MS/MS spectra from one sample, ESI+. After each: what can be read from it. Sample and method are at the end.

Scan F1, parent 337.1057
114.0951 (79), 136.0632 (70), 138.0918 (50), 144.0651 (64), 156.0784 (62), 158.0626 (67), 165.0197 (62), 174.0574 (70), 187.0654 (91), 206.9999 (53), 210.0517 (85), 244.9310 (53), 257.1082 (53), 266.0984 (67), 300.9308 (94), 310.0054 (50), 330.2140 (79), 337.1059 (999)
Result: Ion formula probably C18H18NaO5+. Another ion of the same compound would help confirm this. RT 0.6 min.

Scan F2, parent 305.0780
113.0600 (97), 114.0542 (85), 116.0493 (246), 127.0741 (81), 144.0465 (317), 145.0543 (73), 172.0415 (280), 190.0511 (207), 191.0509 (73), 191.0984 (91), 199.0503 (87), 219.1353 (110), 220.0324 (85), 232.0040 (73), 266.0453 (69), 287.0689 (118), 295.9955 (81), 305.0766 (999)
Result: Ion formula probably C14H13N2O6+. RT 0.7 min.

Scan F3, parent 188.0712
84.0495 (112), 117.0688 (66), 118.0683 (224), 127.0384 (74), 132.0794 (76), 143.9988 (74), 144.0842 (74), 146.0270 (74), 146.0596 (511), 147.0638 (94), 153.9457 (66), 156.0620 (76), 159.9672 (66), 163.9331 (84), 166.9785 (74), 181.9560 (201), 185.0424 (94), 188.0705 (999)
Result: Composition C11H10NO2+; not identified further. RT 0.9 min.

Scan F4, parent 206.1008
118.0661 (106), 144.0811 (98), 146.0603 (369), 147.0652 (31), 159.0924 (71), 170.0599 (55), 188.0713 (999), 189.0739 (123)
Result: By mass alone: 144.0811 C10H10N+, 118.0661 C8H8N+. RT 0.9 min.

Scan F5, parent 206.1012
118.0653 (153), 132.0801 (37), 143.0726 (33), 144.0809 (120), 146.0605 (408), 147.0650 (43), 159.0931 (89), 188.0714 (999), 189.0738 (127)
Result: By mass alone: 144.0809 C10H10N+, 118.0653 C8H8N+. RT 0.9 min.

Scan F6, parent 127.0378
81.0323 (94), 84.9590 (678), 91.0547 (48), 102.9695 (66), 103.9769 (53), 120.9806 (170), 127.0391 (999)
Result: Likely inorganic or metal-containing ion. Estimated probability 0.80. RT 1.0 min.

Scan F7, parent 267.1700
104.9653 (40), 114.0915 (50, C6H12NO+), 120.0786 (38), 136.0780 (33), 137.0592 (590, C8H9O2+), 138.0620 (114), 146.0618 (33), 166.0873 (49, C9H12NO2+), 179.0716 (103, C10H11O3+ (C4H12N2 lost)), 194.1298 (64), 201.9977 (43), 211.0245 (56), 221.9841 (43), 228.0558 (33), 250.1441 (434, C14H20NO3+ (NH3 lost)), 251.1490 (202), 263.0456 (42), 267.1710 (999, precursor)
Result: Tentatively COc1cc(CCC(=O)NCCCCN)ccc1O (C14H22N2O3, [M+H]+). Estimated probability 0.63. RT 1.0 min.
Ranked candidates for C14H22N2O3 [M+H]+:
  COc1cc(CCC(=O)NCCCCN)ccc1O: 63%
  something else: 37%

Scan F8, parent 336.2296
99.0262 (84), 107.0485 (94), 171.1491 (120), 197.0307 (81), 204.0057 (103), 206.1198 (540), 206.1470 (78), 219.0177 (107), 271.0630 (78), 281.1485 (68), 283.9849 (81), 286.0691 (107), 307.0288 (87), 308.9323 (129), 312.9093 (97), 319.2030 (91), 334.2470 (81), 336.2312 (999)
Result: Composition C18H30N3O3+; not identified further. A better scan would help confirm this. RT 1.4 min.

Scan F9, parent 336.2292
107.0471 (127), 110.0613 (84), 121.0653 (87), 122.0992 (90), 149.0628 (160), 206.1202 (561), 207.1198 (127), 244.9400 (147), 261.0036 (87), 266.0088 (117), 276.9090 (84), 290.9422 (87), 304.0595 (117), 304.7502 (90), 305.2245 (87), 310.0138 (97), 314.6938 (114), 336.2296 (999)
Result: Composition C18H30N3O3+; not identified further. A better scan would help confirm this. Some main peaks are unassigned, so the spectrum may be mixed. RT 1.4 min.

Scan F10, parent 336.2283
85.0302 (48), 99.9936 (75), 107.0498 (61, C7H7O+), 149.0227 (77, C8H5O3+), 149.0635 (65), 163.0519 (83, C8H7N2O2+), 173.1143 (75), 190.9589 (67), 206.0875 (65), 206.1178 (575, C12H16NO2+), 207.1230 (52), 238.0373 (48), 253.0826 (44), 258.0372 (48), 288.1025 (50), 293.0071 (54), 320.9845 (57), 336.2275 (999, precursor)
Result: Likely formula C18H29N3O3 ([M+H]+, ion C18H30N3O3+). Class: Phenols. A better scan would help confirm this. Estimated probability 0.92. RT 1.5 min.
Ranked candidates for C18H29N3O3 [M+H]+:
  CC(=O)NCCCCNCCCNC(=O)CCc1ccc(O)cc1 (in silico): 20%
  something else: 80%

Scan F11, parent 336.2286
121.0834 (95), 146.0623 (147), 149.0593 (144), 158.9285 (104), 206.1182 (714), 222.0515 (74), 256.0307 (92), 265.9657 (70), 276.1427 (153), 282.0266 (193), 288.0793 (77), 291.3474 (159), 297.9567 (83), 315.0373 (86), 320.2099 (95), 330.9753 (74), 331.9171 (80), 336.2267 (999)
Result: Composition C18H30N3O3+; not identified further. A better scan would help confirm this. RT 1.5 min.

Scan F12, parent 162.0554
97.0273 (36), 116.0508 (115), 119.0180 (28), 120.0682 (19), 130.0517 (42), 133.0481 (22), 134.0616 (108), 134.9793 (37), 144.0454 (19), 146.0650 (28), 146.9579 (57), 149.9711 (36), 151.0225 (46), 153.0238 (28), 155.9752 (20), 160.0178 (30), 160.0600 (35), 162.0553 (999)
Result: Composition C9H8NO2+; not identified further. May be an in-source fragment. RT 1.5 min.

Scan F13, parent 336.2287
100.0776 (137), 115.0940 (86), 146.0598 (79, C9H8NO+), 155.9753 (79), 162.0560 (96, C9H8NO2+), 178.0904 (120), 188.1819 (82), 206.1182 (999, C12H16NO2+), 220.0336 (120), 239.0129 (79), 257.0189 (113), 282.0259 (164), 312.9243 (89), 313.0101 (103), 313.1998 (86), 330.2073 (86), 334.0118 (157), 336.2255 (999, precursor)
Result: Likely formula C18H29N3O3 ([M+H]+, ion C18H30N3O3+). A better scan would help confirm this. Estimated probability 0.92. RT 1.5 min.
Ranked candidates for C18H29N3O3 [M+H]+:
  CC(=O)NCCCCNCCCNC(=O)CCc1ccc(O)cc1 (in silico): 20%
  something else: 80%

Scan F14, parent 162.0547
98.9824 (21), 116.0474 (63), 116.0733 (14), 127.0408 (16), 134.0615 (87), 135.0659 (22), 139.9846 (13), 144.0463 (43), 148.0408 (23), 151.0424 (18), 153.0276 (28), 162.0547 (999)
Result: Composition C9H8NO2+; not identified further. May be an in-source fragment. RT 1.6 min.

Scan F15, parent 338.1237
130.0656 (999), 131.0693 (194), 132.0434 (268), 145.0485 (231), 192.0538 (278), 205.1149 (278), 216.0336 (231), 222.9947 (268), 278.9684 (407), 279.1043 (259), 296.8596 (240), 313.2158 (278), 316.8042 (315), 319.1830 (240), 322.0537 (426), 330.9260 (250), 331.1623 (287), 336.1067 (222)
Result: Composition C16H20NO7+; not identified further. A better scan would help confirm this. RT 1.7 min.

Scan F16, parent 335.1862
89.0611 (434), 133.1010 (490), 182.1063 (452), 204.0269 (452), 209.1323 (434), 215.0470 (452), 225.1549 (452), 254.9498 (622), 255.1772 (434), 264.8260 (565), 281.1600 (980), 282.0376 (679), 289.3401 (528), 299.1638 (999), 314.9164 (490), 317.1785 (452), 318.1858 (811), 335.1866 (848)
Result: Ion formula probably C19H27O5+. Some main peaks are unassigned, so the spectrum may be mixed. RT 1.7 min.

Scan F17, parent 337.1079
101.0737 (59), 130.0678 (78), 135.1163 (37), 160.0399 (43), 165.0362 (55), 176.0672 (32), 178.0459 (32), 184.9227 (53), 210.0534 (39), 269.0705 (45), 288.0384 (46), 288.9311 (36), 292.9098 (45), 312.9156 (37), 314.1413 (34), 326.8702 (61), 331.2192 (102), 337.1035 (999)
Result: Composition C18H18NaO5+; not identified further. Another ion of the same compound would help confirm this. RT 1.9 min.

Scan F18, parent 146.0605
91.0409 (37), 91.0527 (34), 99.0404 (21), 117.0547 (27), 118.0633 (30), 122.0182 (123), 128.0501 (287, C9H6N+ (H2O lost)), 140.0318 (21), 142.8320 (27), 146.0607 (999, precursor)
Result: Composition C9H8NO+; not identified further. A better scan would help confirm this. Estimated probability 0.97. RT 2.1 min.

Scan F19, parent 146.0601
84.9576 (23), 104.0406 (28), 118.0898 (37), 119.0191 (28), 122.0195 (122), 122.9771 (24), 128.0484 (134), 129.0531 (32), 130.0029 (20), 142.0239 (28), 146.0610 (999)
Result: Ion formula probably C9H8NO+. RT 2.2 min.

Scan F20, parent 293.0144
84.0436 (229), 86.0961 (103), 113.0720 (65, C5H9N2O+), 120.0817 (916, C8H10N+), 123.0438 (92, C7H7O2+), 130.0519 (77), 130.9518 (59), 131.0521 (153), 139.0402 (61), 149.0569 (120), 166.0858 (828), 186.0925 (256), 207.0684 (81), 214.0345 (74), 232.0998 (127), 241.0884 (76), 278.1031 (125), 293.0132 (999, precursor)
Result: Likely sulfamethizole, Cc1nnc(NS(=O)(=O)c2ccc(N)cc2)s1 or a close isomer (C9H10N4O2S2, [M+Na]+). Class: Benzene and substituted derivatives. A better scan would help confirm this. Estimated probability 0.76. RT 2.2 min.
Ranked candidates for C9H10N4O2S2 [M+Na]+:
  sulfamethizole, Cc1nnc(NS(=O)(=O)c2ccc(N)cc2)s1: 24%
  something else: 76%

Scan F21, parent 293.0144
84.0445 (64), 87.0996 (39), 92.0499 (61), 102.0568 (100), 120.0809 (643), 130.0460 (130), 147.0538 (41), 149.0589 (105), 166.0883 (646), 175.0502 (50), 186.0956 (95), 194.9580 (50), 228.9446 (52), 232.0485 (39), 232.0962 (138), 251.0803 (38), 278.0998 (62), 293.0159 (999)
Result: Ion formula probably C9H10N4NaO2S2+. A better scan would help confirm this. RT 2.2 min.

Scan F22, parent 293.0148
84.0443 (285, C4H6NO+), 102.0538 (85), 103.0543 (70), 120.0225 (60), 120.0808 (947, C8H10N+), 130.0462 (126), 139.0380 (79), 166.0863 (999), 177.0258 (137), 186.0842 (72), 195.0290 (63), 205.0326 (60), 224.0677 (67), 232.0994 (227), 241.0420 (76), 258.0561 (72), 278.1075 (67), 293.0153 (739, precursor)
Result: Likely sulfamethizole, Cc1nnc(NS(=O)(=O)c2ccc(N)cc2)s1 or a close isomer (C9H10N4O2S2, [M+Na]+). A better scan would help confirm this. Estimated probability 0.76. RT 2.2 min.
Ranked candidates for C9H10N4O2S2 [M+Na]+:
  sulfamethizole, Cc1nnc(NS(=O)(=O)c2ccc(N)cc2)s1: 24%
  something else: 76%

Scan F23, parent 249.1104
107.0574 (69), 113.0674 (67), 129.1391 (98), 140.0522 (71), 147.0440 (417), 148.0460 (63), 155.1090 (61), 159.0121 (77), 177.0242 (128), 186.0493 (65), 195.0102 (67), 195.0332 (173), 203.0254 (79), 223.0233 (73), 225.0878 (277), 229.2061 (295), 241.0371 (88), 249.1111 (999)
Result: Ion formula probably C12H18NaO4+. RT 2.3 min.

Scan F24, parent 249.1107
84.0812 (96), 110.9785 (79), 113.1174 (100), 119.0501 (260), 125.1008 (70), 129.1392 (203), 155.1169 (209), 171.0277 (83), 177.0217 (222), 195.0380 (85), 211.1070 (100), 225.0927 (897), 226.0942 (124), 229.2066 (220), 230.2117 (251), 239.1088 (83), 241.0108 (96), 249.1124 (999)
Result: By mass alone: 129.1392 C7H17N2+, 84.0812 C5H10N+. RT 2.3 min.

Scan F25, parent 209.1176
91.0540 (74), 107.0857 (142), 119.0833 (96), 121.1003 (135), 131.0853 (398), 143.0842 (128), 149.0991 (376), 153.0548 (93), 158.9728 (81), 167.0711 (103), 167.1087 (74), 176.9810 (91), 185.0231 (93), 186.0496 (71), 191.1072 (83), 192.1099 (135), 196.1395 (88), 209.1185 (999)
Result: Composition C12H17O3+; not identified further. RT 2.3 min.

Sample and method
Sample origin: Homo sapiens
MS platform: impact
Method: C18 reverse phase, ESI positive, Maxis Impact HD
Extract: ethanol-water (9:1)
Material: feces
Clinical group: healthy
Time: day 24
Dataset: Malawi Legume Study
